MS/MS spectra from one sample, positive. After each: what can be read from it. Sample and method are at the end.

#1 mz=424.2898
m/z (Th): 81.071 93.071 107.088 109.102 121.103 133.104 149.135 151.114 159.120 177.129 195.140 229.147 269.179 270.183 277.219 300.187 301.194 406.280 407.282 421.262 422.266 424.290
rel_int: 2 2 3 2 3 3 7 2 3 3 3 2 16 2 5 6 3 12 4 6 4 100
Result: Losses from the precursor: H2O to 406.280. Low-mass fragments fit 121.103 C9H13+, 109.102 C8H13+, 93.071 C7H9+, 81.071 C6H9+. RT 4.4 min.

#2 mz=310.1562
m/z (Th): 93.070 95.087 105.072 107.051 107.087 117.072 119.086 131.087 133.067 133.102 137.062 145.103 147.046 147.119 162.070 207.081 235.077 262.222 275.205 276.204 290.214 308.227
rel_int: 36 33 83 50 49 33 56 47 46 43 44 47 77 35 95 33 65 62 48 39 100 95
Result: Low-mass fragments fit 133.102 C10H13+, 131.087 C10H11+, 119.086 C9H11+, 107.087 C8H11+, 93.070 C7H9+. RT 4.4 min.

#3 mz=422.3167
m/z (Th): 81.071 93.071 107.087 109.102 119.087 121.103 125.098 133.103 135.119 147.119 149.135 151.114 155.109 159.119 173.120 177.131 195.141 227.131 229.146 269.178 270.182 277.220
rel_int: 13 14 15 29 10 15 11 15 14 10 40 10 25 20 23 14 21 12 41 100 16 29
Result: Low-mass fragments fit 109.102 C8H13+, 107.087 C8H11+, 81.071 C6H9+. RT 4.5 min.

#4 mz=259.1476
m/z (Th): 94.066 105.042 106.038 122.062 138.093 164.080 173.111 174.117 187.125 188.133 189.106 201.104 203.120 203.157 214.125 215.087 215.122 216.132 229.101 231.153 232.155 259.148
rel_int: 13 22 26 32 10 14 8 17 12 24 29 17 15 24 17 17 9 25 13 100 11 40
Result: Losses from the precursor: CO to 231.153, CH3NO to 214.125. Low-mass fragments fit 94.066 C6H8N+. RT 4.6 min.

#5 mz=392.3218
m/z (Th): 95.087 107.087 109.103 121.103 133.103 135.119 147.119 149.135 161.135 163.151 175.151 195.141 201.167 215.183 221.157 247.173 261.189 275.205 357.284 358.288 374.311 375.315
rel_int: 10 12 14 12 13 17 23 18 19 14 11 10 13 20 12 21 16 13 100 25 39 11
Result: Losses from the precursor: H2O to 374.311, H2O + NH3 to 357.284. RT 4.7 min.

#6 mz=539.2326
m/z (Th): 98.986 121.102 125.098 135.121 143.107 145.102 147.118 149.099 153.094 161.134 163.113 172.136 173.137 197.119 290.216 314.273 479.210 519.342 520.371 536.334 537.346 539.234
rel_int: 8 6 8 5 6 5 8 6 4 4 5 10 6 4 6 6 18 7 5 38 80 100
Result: Losses from the precursor: C2H4O2 to 479.210. Low-mass fragments fit 163.113 C11H15O+, 161.134 C12H17+, 147.118 C11H15+, 145.102 C11H13+, 121.102 C9H13+. RT 4.8 min.

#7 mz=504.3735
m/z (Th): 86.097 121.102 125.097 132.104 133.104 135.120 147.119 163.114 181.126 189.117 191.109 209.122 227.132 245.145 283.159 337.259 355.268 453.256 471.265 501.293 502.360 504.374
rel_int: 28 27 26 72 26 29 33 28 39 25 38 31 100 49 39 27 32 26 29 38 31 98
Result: Low-mass fragments fit 125.097 C8H13O+, 121.102 C9H13+, 86.097 C5H12N+. RT 4.9 min.

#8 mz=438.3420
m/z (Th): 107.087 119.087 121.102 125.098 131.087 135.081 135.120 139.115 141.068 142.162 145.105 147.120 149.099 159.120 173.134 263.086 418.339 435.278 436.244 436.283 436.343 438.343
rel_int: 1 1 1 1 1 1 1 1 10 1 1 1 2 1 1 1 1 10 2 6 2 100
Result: Low-mass fragments fit 173.134 C13H17+, 135.081 C9H11O+, 121.102 C9H13+, 107.087 C8H11+. RT 5.0 min.

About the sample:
Sample origin: Homo sapiens
Acquired on: impact
Clinical group: healthy
Material: feces
Extract: methanol-water (1:1)
Method: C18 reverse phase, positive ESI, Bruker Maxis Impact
Project: SEED Grants - - Fecal
